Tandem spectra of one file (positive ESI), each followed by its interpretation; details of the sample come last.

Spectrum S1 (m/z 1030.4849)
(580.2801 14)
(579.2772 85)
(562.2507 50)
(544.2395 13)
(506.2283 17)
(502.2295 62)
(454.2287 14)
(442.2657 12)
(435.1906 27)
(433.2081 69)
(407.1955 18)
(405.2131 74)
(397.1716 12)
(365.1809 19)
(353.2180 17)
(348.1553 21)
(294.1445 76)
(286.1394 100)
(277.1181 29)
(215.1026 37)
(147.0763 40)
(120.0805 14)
Small ions: 147.0763 C5H11N2O3+, 120.0805 C8H10N+. Observed at 236 s.

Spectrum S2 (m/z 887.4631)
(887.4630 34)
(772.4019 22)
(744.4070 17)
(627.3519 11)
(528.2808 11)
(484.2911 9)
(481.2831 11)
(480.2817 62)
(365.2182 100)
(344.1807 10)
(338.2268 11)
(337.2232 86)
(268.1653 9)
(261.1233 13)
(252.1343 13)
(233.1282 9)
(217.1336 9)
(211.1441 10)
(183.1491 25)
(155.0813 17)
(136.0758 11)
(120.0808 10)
Likely formula C46H62N8O10 ([M+H]+, ion C46H63N8O10+). Observed at 236 s.
Candidates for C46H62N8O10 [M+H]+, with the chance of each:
CCC(C)C(NC(=O)C1CCCN1C(=O)CNC(=O)C1CCCN1C(=O)C(Cc1ccccc1)NC(=O)C1CCCN1C(=O)C(N)Cc1ccc(O)cc1)C(=O)N1CCCC1C(=O)O: 30%
CC(C)CC(NC(=O)C1CCCN1C(=O)CNC(=O)C1CCCN1C(=O)C(Cc1ccccc1)NC(=O)C1CCCN1C(=O)C(N)Cc1ccc(O)cc1)C(=O)N1CCCC1C(=O)O (in silico): 3%
none of these: 67%
Assigned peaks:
m/z 887.4630 C46H63N8O10+ precursor
m/z 344.1807 C15H26N3O6+
m/z 268.1653 C13H22N3O3+
m/z 261.1233 C14H17N2O3+
m/z 252.1343 C12H18N3O3+
m/z 233.1282 C13H17N2O2+
m/z 217.1336 C13H17N2O+
m/z 211.1441 C11H19N2O2+
m/z 183.1491 C10H19N2O+
m/z 155.0813 C7H11N2O2+
m/z 136.0758 C8H10NO+
m/z 120.0808 C8H10N+

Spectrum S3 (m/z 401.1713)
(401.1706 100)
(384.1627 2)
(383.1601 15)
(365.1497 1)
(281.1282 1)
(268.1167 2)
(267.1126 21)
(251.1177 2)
Best ion formula, uncertain: C21H25N2O6+. Observed at 242 s.
Assigned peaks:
m/z 401.1706 C21H25N2O6+ precursor
m/z 383.1601 C21H23N2O5+ loss of H2O
m/z 365.1497 C21H21N2O4+ loss of 2 H2O
m/z 281.1282 C17H17N2O2+ loss of C4H8O4
m/z 267.1126 C16H15N2O2+ loss of C5H10O4
m/z 251.1177 C16H15N2O+ loss of C5H10O5

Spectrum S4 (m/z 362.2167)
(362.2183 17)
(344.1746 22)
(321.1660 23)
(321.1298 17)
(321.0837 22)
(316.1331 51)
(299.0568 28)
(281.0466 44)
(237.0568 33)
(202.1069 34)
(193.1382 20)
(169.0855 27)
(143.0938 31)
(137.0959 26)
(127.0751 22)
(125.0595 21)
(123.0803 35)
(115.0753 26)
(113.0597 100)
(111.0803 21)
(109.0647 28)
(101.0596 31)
Not annotated. Observed at 270 s.

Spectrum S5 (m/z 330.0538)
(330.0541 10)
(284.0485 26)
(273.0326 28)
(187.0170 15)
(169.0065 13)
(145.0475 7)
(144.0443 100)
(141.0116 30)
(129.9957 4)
Likely Indolokine A3, O=C(O)CNC(=O)c1csc(C(=O)c2c[nH]c3ccccc23)n1 (C15H11N3O4S, [M+H]+). Observed at 274 s.
Candidates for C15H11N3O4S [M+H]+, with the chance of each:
Indolokine A3, O=C(O)CNC(=O)c1csc(C(=O)c2c[nH]c3ccccc23)n1: 78%
none of these: 22%
Assigned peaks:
m/z 330.0541 C15H12N3O4S+ precursor
m/z 284.0485 C14H10N3O2S+ loss of CH2O2
m/z 273.0326 C13H9N2O3S+ loss of C2H3NO
m/z 169.0065 C6H5N2O2S+ loss of C9H7NO2
m/z 144.0443 C9H6NO+ loss of C6H6N2O3S
m/z 141.0116 C5H5N2OS+ loss of C10H7NO3
m/z 129.9957 C4H4NO2S+

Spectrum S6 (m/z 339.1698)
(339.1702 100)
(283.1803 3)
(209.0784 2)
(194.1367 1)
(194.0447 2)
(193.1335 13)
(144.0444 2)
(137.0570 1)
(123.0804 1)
Best ion formula, uncertain: C20H23N2O3+. Observed at 279 s.
Assigned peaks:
m/z 339.1702 C20H23N2O3+ precursor
m/z 283.1803 C18H23N2O+ loss of C2O2
m/z 193.1335 C11H17N2O+ loss of C9H6O2
m/z 144.0444 C9H6NO+ loss of C11H17NO2
m/z 123.0804 C8H11O+

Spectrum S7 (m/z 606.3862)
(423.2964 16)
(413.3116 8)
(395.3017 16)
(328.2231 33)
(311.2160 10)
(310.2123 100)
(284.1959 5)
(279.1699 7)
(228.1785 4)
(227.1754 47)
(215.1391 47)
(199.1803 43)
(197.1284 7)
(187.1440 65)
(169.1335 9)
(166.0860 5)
Likely formula C31H51N5O7 ([M+H]+, ion C31H52N5O7+). Observed at 288 s.
Assigned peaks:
m/z 423.2964 C22H39N4O4+ loss of C9H13NO3
m/z 413.3116 C21H41N4O4+ loss of C10H11NO3
m/z 328.2231 C16H30N3O4+
m/z 310.2123 C16H28N3O3+
m/z 284.1959 C14H26N3O3+
m/z 279.1699 C15H23N2O3+
m/z 227.1754 C12H23N2O2+
m/z 215.1391 C10H19N2O3+
m/z 199.1803 C11H23N2O+
m/z 197.1284 C10H17N2O2+
m/z 187.1440 C9H19N2O2+
m/z 169.1335 C9H17N2O+
m/z 166.0860 C9H12NO2+

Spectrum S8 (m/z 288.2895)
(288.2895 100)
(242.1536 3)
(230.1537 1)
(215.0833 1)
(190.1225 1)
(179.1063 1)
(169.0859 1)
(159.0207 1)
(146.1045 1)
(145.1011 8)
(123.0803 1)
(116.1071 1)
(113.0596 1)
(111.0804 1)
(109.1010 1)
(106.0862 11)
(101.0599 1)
The ion is C17H38NO2+. Observed at 342 s.

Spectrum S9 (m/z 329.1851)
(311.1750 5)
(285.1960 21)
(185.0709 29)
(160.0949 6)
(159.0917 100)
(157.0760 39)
Likely formula C19H24N2O3 ([M+H]+, ion C19H25N2O3+). Observed at 346 s.
Assigned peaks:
m/z 311.1750 C19H23N2O2+ loss of H2O
m/z 285.1960 C18H25N2O+ loss of CO2
m/z 185.0709 C11H9N2O+ loss of C8H16O2
m/z 159.0917 C10H11N2+ loss of C9H14O3
m/z 157.0760 C10H9N2+ loss of C9H16O3

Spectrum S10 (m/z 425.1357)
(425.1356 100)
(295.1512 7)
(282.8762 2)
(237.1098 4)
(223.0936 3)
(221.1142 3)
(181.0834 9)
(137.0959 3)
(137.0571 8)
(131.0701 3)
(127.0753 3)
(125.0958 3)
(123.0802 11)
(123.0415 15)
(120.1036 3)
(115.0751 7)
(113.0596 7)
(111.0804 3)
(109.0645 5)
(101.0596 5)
Best ion formula, uncertain: C22H26KO6+. This ion alone may not settle the call. Observed at 352 s.

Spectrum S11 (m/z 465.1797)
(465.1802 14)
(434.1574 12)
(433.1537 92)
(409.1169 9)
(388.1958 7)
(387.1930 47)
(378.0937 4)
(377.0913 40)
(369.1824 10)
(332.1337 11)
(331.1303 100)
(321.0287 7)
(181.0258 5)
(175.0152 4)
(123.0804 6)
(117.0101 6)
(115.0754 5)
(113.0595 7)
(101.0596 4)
Mass differences fit CH4O to 433.1537. Small ions: 115.0754 C6H11O2+. Observed at 395 s.

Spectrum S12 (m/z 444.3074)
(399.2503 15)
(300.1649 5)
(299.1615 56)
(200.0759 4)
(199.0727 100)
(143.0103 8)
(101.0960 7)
Likely formula C20H43O7P ([M+NH4]+, ion C20H47NO7P+). Observed at 449 s.
Candidates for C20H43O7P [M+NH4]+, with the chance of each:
CCCCCCOCCOP(=O)(OCCOCCCC)OCCOCCCC (in silico): 10%
none of these: 90%
Assigned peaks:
m/z 399.2503 C18H40O7P+ loss of C2H7N
m/z 299.1615 C12H28O6P+ loss of C8H19NO
m/z 199.0727 C6H16O5P+
m/z 143.0103 C2H8O5P+
m/z 101.0960 C6H13O+

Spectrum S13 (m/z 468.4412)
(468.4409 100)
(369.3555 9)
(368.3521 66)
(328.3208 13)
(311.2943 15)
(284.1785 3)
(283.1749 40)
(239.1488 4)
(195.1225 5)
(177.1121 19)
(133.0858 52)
Likely formula C29H57NO3 ([M+H]+, ion C29H58NO3+). Observed at 467 s.
Candidates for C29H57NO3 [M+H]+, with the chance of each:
CCCCCCCCCCCCCCCCCC(=O)OCCN1C(C)(C)CC(O)CC1(C)C: 47%
none of these: 53%
Assigned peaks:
m/z 468.4409 C29H58NO3+ precursor
m/z 368.3521 C23H46NO2+ loss of C6H12O
m/z 328.3208 C20H42NO2+ loss of C9H16O
m/z 311.2943 C20H39O2+ loss of C9H19NO

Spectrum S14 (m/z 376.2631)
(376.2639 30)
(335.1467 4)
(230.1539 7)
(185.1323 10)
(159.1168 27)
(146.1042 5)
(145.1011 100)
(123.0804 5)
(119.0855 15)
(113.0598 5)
Best ion formula, uncertain: C26H34NO+. A better scan would help confirm this. Observed at 477 s.
Assigned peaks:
m/z 376.2639 C26H34NO+ precursor
m/z 230.1539 C15H20NO+ loss of C11H14
m/z 185.1323 C14H17+ loss of C12H17NO
m/z 159.1168 C12H15+
m/z 145.1011 C11H13+
m/z 123.0804 C8H11O+
m/z 119.0855 C9H11+

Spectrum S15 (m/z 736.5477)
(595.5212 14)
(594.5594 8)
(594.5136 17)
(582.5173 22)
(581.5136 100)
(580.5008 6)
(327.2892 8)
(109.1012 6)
Best ion formula, uncertain: C39H79NO9P+. Observed at 486 s.
Assigned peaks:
m/z 595.5212 C37H72O3P+ loss of C2H7NO6
m/z 581.5136 C36H69O5+ loss of C3H10NO4P
m/z 327.2892 C20H39O3+
m/z 109.1012 C8H13+

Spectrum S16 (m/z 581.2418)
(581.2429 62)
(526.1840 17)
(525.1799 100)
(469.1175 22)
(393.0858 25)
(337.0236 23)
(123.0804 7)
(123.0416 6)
Mass differences fit C4H8 to 525.1799. Ranked ion formulas (unconfirmed): C23H42NaO15+ (score 0.21, explains 94%). Observed at 497 s.

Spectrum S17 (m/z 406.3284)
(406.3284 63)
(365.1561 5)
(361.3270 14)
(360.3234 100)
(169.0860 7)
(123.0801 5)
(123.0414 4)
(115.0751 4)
Likely formula C23H45NO3 ([M+Na]+, ion C23H45NNaO3+). This ion alone may not settle the call. Observed at 509 s.
Assigned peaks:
m/z 406.3284 C23H45NNaO3+ precursor
m/z 360.3234 C22H43NNaO+ loss of CH2O2
m/z 169.0860 C9H13O3+
m/z 123.0801 C8H11O+
m/z 123.0414 C5H8NaO2+
m/z 115.0751 C6H11O2+

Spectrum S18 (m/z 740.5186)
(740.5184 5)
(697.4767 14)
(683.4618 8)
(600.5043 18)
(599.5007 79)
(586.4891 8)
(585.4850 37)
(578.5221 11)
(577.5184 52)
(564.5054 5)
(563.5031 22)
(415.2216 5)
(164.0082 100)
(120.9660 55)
Likely formula C39H76NO8P ([M+Na]+, ion C39H76NNaO8P+). Observed at 643 s.
Assigned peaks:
m/z 740.5184 C39H76NNaO8P+ precursor
m/z 697.4767 C37H71NaO8P+ loss of C2H5N
m/z 683.4618 C36H69NaO8P+ loss of C3H7N
m/z 599.5007 C37H68NaO4+ loss of C2H8NO4P
m/z 415.2216 C19H37NaO6P+
m/z 164.0082 C2H8NNaO4P+

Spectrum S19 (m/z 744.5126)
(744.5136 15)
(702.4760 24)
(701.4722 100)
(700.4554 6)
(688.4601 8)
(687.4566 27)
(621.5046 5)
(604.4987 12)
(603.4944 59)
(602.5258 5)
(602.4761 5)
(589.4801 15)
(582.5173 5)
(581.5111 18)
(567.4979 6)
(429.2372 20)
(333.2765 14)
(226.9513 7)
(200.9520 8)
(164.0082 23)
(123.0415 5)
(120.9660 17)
Tentatively the lipid PE 33:0;O (C38H76NO9P, [M+Na]+). Observed at 645 s.
Assigned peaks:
m/z 744.5136 C38H76NNaO9P+ precursor
m/z 701.4722 C36H71NaO9P+ loss of C2H5N
m/z 700.4554 C35H68NNaO9P+ loss of C3H8
m/z 687.4566 C35H69NaO9P+ loss of C3H7N
m/z 621.5046 C36H70NaO6+ loss of C2H6NO3P
m/z 603.4944 C36H68NaO5+ loss of C2H8NO4P
m/z 602.5258 C35H73NO4P+ loss of C3H3NaO5
m/z 429.2372 C20H39NaO6P+
m/z 333.2765 C20H38NaO2+
m/z 164.0082 C2H8NNaO4P+
m/z 123.0415 C5H8NaO2+

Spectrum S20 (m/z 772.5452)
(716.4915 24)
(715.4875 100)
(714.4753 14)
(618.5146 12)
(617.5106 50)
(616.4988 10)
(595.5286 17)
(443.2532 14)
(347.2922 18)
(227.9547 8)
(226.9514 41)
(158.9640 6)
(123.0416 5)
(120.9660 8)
Best ion formula, uncertain: C40H80NNaO9P+. Observed at 645 s.
Assigned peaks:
m/z 715.4875 C37H73NaO9P+ loss of C3H7N
m/z 443.2532 C21H41NaO6P+
m/z 347.2922 C21H40NaO2+
m/z 123.0416 C5H8NaO2+

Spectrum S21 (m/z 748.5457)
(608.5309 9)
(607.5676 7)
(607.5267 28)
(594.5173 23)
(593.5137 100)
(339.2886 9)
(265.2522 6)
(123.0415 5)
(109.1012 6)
Best ion formula, uncertain: C40H79NO9P+. Observed at 649 s.
Assigned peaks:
m/z 607.5676 C39H75O4+ loss of CH4NO5P
m/z 607.5267 C38H71O5+ loss of C2H8NO4P
m/z 593.5137 C37H69O5+ loss of C3H10NO4P
m/z 339.2886 C21H39O3+
m/z 265.2522 C18H33O+
m/z 109.1012 C8H13+

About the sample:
Source: Streptomyces sp.
Acquired on: Q Exactive
Extract: methanol
Material: culture extract
Method: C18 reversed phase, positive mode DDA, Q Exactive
Medium: ISP-2 agar
Time: 14 days
Study: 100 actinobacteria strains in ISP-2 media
